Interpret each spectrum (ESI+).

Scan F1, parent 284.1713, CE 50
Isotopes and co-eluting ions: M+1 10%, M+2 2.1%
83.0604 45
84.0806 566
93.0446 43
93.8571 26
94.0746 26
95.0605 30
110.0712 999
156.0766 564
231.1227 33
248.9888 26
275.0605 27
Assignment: [M+H]+ of C12H21N5O3; probably lysylhistidine, NCCCCC(N)C(=O)NC(Cc1cnc[nH]1)C(=O)O or a near isomer. Likely class: Carboxylic acids and derivatives. Confidence 0.72. Eluted at 17.7 min.
Peak assignments: m/z 83.0604 C4H7N2+; m/z 84.0806 C5H10N+; m/z 93.0446 C5H5N2+ loss of C7H17N3O3; m/z 110.0712 C5H8N3+ loss of C7H14N2O3; m/z 156.0766 C6H10N3O2+ loss of C6H12N2O
Candidates for C12H21N5O3 [M+H]+, with the chance of each: 0.72 lysylhistidine, NCCCCC(N)C(=O)NC(Cc1cnc[nH]1)C(=O)O; 0.28 something else

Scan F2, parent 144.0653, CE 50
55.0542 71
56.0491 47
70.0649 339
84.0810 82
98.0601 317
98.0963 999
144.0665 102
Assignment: Ion C6H10NO3+, likely [M+H]+ of C6H9NO3; structure open. The spectrum may be mixed. Eluted at 17.7 min.

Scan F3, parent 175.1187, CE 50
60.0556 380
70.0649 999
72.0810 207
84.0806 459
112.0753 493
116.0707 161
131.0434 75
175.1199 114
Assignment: [M+H]+ of C6H14N4O2, probably Arginine, NC(N)=NCCCC(N)C(=O)O. Likely class: Carboxylic acids and derivatives. Confidence 0.79. The spectrum may be mixed. Eluted at 17.7 min.
Peak assignments: m/z 70.0649 C4H8N+ loss of C2H7N3O2; m/z 72.0810 C4H10N+ loss of C2H5N3O2; m/z 84.0806 C5H10N+ loss of CH5N3O2; m/z 116.0707 C5H10NO2+ loss of CH5N3; m/z 175.1199 C6H15N4O2+ precursor
Candidates for C6H14N4O2 [M+H]+, with the chance of each: 0.79 Arginine, NC(N)=NCCCC(N)C(=O)O; 0.21 something else

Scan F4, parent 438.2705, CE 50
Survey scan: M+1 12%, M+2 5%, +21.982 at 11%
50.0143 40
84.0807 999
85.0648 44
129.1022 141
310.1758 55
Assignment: Tentatively Lys-Lys-Tyr, NCCCCC(N)C(=O)NC(CCCCN)C(=O)NC(Cc1ccc(O)cc1)C(=O)O or a related isomer (C21H35N5O5, [M+H]+). Confidence 0.51. Eluted at 17.7 min.
Peak assignments: m/z 84.0807 C5H10N+; m/z 85.0648 C5H9O+; m/z 129.1022 C6H13N2O+; m/z 310.1758 C15H24N3O4+ loss of C6H12N2O
Candidates for C21H35N5O5 [M+H]+, with the chance of each: 0.28 Lysyl-tyrosyl-lysine acetate, NCCCCC(N)C(=O)NC(Cc1ccc(O)cc1)C(=O)NC(CCCCN)C(=O)O; 0.24 Lys-Lys-Tyr, NCCCCC(N)C(=O)NC(CCCCN)C(=O)NC(Cc1ccc(O)cc1)C(=O)O; 0.48 something else

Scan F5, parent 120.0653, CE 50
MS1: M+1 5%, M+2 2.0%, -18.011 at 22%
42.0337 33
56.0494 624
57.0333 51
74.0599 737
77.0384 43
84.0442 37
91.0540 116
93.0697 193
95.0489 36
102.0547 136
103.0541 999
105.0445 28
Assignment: Composition C4H10NO3+; not identified further. Likely class: Carboxylic acids and derivatives. Confidence 1.00. Eluted at 17.7 min.
Peak assignments: m/z 56.0494 C3H6N+ loss of CH2O2 + H2O; m/z 57.0333 C3H5O+ loss of CH5NO2; m/z 74.0599 C3H8NO+ loss of CH2O2; m/z 102.0547 C4H8NO2+ loss of H2O

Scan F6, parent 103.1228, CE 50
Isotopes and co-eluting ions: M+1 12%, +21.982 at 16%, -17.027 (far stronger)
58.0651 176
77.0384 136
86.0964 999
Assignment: [M+H]+ of C5H14N2, probably Cadaverine, NCCCCCN. Likely class: Organonitrogen compounds. Confidence 0.84. Eluted at 17.7 min.
Peak assignments: m/z 58.0651 C3H8N+ loss of C2H7N; m/z 86.0964 C5H12N+ loss of NH3
Candidates for C5H14N2 [M+H]+, with the chance of each: 0.84 Cadaverine, NCCCCCN; 0.16 something else

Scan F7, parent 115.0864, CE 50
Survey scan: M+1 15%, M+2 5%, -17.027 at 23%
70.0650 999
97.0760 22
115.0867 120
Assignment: Composition C5H11N2O+; not identified further. Likely class: Carboxylic acids and derivatives. Confidence 1.00. Eluted at 17.7 min.
Peak assignments: m/z 70.0650 C4H8N+ loss of CH3NO; m/z 115.0867 C5H11N2O+ precursor
Candidates, with the chance of each: 0.30 Ornithine, NCCCC(N)C(=O)O as [M+H-H2O]+; 0.06 prolinamide, NC(=O)C1CCCN1 as [M+H]+; 0.03 3-aminopiperidin-2-one, NC1CCCNC1=O as [M+H]+; 0.61 something else

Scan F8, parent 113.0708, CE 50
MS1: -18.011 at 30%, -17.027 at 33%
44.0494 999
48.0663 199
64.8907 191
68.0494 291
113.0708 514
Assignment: Ion C5H9N2O+, likely [M+H]+ of C5H8N2O; structure open. Confidence 0.71. Eluted at 17.7 min.
Peak assignments: m/z 44.0494 C2H6N+ loss of C3H3NO; m/z 68.0494 C4H6N+ loss of CH3NO; m/z 113.0708 C5H9N2O+ precursor

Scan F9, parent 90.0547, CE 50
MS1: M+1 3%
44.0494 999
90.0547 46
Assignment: [M+H]+ of C3H7NO2; best candidate, uncertain: Alanine, CC(N)C(=O)O. Confidence 0.51. Eluted at 17.7 min.
Peak assignments: m/z 44.0494 C2H6N+ loss of CH2O2; m/z 90.0547 C3H8NO2+ precursor
Candidates for C3H7NO2 [M+H]+, with the chance of each: 0.51 Alanine, CC(N)C(=O)O; 0.13 Sarcosine, CNCC(=O)O; 0.36 something else

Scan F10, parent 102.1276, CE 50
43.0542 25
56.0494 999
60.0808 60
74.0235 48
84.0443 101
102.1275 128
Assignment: Composition C6H16N+; not identified further. The spectrum may be mixed. Eluted at 17.7 min.

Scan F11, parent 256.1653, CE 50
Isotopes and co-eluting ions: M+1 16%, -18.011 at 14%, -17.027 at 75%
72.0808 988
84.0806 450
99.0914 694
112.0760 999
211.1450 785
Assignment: Ion formula probably C12H22N3O3+. Confidence 0.58. Eluted at 17.7 min.
Peak assignments: m/z 72.0808 C4H10N+ loss of C8H12N2O3; m/z 84.0806 C5H10N+ loss of C7H12N2O3; m/z 99.0914 C5H11N2+ loss of C7H11NO3; m/z 112.0760 C6H10NO+ loss of C6H12N2O2

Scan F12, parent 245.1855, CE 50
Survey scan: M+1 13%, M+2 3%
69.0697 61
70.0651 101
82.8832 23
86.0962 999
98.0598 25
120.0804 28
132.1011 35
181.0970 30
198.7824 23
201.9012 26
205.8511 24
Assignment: Tentatively H-Leu-Ile-OH, CCC(C)C(NC(=O)C(N)CC(C)C)C(=O)O or a related isomer (C12H24N2O3, [M+H]+). Confidence 0.57. Eluted at 17.7 min.
Peak assignments: m/z 69.0697 C5H9+ loss of C7H16N2O3; m/z 70.0651 C4H8N+ loss of C8H17NO3; m/z 86.0962 C5H12N+ loss of C7H13NO3

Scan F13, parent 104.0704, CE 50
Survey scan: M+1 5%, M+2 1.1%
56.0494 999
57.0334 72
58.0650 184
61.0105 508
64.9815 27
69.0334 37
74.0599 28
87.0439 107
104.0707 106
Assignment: Ion C4H10NO2+, likely [M+H]+ of C4H9NO2; structure open. Confidence 0.86. Eluted at 17.7 min.
Peak assignments: m/z 56.0494 C3H6N+ loss of CH4O2; m/z 57.0334 C3H5O+ loss of CH5NO; m/z 58.0650 C3H8N+ loss of CH2O2; m/z 87.0439 C4H7O2+ loss of NH3; m/z 104.0707 C4H10NO2+ precursor
Candidates for C4H9NO2 [M+H]+, with the chance of each: 0.11 (3-aminooxetan-3-yl)methanol, NC1(CO)COC1; 0.89 something else

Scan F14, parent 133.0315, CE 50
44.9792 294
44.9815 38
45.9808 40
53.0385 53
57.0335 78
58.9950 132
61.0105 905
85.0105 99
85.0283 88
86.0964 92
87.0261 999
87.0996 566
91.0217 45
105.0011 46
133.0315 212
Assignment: Ion C5H9O2S+, likely [M+H]+ of C5H8O2S; structure open. Confidence 0.73. The spectrum may be mixed. Eluted at 17.7 min.
Peak assignments: m/z 44.9792 CHS+ loss of C4H8O2; m/z 53.0385 C4H5+ loss of CH4O2S; m/z 57.0335 C3H5O+ loss of C2H4OS; m/z 58.9950 C2H3S+ loss of C3H6O2; m/z 61.0105 C2H5S+ loss of C3H4O2; m/z 85.0105 C4H5S+ loss of CH4O2; m/z 85.0283 C4H5O2+ loss of CH4S; m/z 87.0261 C4H7S+ loss of CH2O2; m/z 91.0217 C3H7OS+ loss of C2H2O; m/z 105.0011 C3H5O2S+ loss of C2H4; m/z 133.0315 C5H9O2S+ precursor
Candidates for C5H8O2S [M+H]+, with the chance of each: 0.19 3-methylsulfanyloxolan-2-one, CSC1CCOC1=O; 0.81 something else

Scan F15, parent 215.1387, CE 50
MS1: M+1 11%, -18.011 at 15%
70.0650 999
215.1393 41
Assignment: [M+H]+ of C10H18N2O3; probably H-Pro-Val-OH, CC(C)C(NC(=O)C1CCCN1)C(=O)O or a near isomer. Likely class: Carboxylic acids and derivatives. Confidence 0.78. Eluted at 17.7 min.
Peak assignments: m/z 70.0650 C4H8N+ loss of C6H11NO3; m/z 215.1393 C10H19N2O3+ precursor
Candidates for C10H18N2O3 [M+H]+, with the chance of each: 0.78 H-Pro-Val-OH, CC(C)C(NC(=O)C1CCCN1)C(=O)O; 0.22 something else

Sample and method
Organism or sample type: Escherichia coli
Mass spectrometer: Thermo Orbitrap Exploris 240
Run details: dose: 4x MIC; time: 0 h; strain: clinical isolate; material: culture supernatant
Title: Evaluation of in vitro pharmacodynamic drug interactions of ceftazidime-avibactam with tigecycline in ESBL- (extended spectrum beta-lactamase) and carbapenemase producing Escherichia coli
